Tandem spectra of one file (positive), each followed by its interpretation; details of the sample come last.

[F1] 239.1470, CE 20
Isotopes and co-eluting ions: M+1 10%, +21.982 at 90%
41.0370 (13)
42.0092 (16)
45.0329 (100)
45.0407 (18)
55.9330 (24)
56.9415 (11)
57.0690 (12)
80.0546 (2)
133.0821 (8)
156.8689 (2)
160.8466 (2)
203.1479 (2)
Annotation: Likely formula C10H22O6 ([M+H]+, ion C10H23O6+). Class: Organooxygen compounds. This scan alone may not settle the call. Estimated probability 0.90. Retention 1525 s.
Possible structures for C10H22O6 [M+H]+ (probability): pentaethylene glycol, OCCOCCOCCOCCOCCO (0.26); not listed (0.74)
Annotated peaks: 57.0690 C4H9+ loss of C6H14O6; 45.0329 C2H5O+ loss of C8H18O5; 41.0370 C3H5+ loss of C7H18O6

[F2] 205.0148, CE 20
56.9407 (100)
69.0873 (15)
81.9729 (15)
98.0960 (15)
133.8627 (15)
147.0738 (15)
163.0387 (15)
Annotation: Formula: undetermined. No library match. Retention 1525 s.

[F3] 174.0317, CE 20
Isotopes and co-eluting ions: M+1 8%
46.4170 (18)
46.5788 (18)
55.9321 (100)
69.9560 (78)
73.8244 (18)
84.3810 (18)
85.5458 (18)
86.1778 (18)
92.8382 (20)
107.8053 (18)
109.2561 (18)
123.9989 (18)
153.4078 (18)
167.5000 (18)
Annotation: Ion formula probably C5H8N3O2S+. Some main peaks are unassigned, so the spectrum may be mixed. Retention 1526 s.

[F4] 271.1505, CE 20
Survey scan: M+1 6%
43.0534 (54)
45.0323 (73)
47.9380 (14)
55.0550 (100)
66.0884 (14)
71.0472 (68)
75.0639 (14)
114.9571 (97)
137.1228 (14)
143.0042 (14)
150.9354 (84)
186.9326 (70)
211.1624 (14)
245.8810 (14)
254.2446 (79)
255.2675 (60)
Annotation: Low-mass fragments fit 55.0550 C4H7+, 45.0323 C2H5O+, 43.0534 C3H7+. Formula: undetermined. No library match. Retention 1528 s.

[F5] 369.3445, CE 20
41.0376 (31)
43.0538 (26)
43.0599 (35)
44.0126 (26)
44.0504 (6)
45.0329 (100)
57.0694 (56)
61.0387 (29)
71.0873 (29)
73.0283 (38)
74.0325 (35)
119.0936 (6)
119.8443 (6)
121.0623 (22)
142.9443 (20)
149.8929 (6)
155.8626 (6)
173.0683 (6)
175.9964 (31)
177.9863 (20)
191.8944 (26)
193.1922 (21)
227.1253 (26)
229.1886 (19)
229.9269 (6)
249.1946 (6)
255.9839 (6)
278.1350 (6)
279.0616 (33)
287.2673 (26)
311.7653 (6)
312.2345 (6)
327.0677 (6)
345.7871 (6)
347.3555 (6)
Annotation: Low-mass fragments fit 73.0283 C3H5O2+, 57.0694 C4H9+, 45.0329 C2H5O+, 44.0504 C2H6N+, 43.0538 C3H7+, 41.0376 C3H5+. Tentative formulas, best first: C22H45N2O2+ (score 0.20, explains 57%). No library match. Retention 1529 s.

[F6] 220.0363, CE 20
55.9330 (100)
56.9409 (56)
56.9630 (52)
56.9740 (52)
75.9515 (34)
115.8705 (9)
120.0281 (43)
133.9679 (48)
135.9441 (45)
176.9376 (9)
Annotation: Likely inorganic or metal-containing ion. Estimated probability 0.65. Retention 1529 s.

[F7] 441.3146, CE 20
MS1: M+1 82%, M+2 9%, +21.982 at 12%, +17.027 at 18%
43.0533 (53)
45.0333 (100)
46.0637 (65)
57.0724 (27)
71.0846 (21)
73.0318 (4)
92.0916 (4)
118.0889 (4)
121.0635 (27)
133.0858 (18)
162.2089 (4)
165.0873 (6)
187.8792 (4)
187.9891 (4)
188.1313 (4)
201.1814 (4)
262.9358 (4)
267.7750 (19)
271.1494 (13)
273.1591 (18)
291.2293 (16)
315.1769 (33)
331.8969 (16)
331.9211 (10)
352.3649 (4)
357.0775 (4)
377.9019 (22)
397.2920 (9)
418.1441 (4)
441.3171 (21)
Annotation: Low-mass fragments fit 71.0846 C5H11+, 46.0637 C2H8N+, 45.0333 C2H5O+, 43.0533 C3H7+. Formula: undetermined. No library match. Retention 1529 s.

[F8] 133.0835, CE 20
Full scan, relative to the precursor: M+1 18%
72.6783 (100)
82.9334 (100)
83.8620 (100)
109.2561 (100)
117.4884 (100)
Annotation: Ion formula probably C6H13O3+. This scan alone may not settle the call. Some main peaks are unassigned, so the spectrum may be mixed. Retention 1530 s.

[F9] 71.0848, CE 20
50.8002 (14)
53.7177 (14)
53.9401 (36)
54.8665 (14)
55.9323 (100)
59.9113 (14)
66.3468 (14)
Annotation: Ion formula probably C5H11+. Some main peaks are unassigned, so the spectrum may be mixed. Retention 1530 s.

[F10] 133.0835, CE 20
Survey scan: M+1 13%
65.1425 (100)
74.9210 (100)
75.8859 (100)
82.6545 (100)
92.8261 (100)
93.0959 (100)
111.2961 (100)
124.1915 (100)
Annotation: Ion formula probably C6H13O3+. This scan alone may not settle the call. Some main peaks are unassigned, so the spectrum may be mixed. Retention 1531 s.

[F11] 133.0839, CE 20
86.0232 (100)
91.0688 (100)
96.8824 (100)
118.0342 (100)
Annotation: Ion formula probably C6H13O3+. This scan alone may not settle the call. Some main peaks are unassigned, so the spectrum may be mixed. Retention 1532 s.

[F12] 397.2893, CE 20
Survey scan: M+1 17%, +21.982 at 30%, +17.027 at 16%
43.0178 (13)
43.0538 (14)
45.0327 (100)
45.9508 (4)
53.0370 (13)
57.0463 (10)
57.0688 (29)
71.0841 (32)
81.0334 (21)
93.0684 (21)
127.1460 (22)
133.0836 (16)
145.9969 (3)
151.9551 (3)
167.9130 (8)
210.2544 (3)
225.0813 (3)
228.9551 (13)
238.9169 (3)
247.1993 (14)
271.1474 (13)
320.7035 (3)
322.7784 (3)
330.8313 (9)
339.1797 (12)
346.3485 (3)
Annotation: Low-mass fragments fit 127.1460 C9H19+, 71.0841 C5H11+, 57.0688 C4H9+, 57.0463 C2H5N2+, 45.0327 C2H5O+, 43.0538 C3H7+, 43.0178 C2H3O+. Tentative formulas, best first: C19H37N6O3+ (score 0.12, explains 77%). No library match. Retention 1533 s.

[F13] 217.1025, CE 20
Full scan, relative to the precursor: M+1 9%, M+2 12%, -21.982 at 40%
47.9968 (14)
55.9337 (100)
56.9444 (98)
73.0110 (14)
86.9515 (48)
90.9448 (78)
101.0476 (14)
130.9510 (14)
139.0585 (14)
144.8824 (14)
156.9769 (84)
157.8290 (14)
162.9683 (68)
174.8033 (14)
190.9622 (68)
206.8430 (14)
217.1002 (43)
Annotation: Likely inorganic or metal-containing ion. This scan alone may not settle the call. Estimated probability 0.78. Retention 1533 s.

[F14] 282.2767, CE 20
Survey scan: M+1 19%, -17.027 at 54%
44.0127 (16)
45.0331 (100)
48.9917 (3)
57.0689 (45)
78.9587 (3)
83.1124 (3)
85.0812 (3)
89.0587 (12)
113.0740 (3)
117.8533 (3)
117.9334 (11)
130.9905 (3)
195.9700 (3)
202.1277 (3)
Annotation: Ion formula probably C18H36NO+. Estimated probability 0.63. Retention 1534 s.
Annotated peaks: 57.0689 C4H9+; 45.0331 C2H5O+; 44.0127 CH2NO+

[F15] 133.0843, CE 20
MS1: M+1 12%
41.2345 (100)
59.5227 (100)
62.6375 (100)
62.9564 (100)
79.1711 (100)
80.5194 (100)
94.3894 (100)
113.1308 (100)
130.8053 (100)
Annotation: Ion formula probably C6H13O3+. This scan alone may not settle the call. Some main peaks are unassigned, so the spectrum may be mixed. Retention 1534 s.

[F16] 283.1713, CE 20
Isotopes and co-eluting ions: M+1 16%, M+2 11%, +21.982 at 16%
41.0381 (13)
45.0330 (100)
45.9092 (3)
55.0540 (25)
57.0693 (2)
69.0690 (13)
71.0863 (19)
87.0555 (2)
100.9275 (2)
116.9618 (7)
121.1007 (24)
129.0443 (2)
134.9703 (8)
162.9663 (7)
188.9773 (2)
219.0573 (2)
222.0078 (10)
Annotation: Likely formula C12H26O7 ([M+H]+, ion C12H27O7+). Estimated probability 0.81. Retention 1534 s.
Possible structures for C12H26O7 [M+H]+ (probability): Hexaethylene glycol, OCCOCCOCCOCCOCCOCCO (0.12); OCCOCC(CCO)(COCCO)COCCO (0.11); not listed (0.77)
Annotated peaks: 121.1007 C9H13+ loss of C3H14O7; 71.0863 C5H11+; 69.0690 C5H9+; 55.0540 C4H7+; 45.0330 C2H5O+; 41.0381 C3H5+

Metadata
Organism or sample type: Homo sapiens
Mass spectrometer: Bruker TIMS tof MS
Preparation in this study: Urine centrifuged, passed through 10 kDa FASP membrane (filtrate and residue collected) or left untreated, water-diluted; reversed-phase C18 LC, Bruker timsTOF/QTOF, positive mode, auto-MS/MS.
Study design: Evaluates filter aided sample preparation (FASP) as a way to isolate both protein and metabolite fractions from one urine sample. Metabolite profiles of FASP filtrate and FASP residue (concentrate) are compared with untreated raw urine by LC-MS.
This injection: extract: FASP filtrate; material: urine; chromatography: Reversed phase; Bruker Intensity Solo 1.8 C18-2 (2.1 × 100 mm 1.8 μm 90 Å); factor: Metabolite peak Area
Project: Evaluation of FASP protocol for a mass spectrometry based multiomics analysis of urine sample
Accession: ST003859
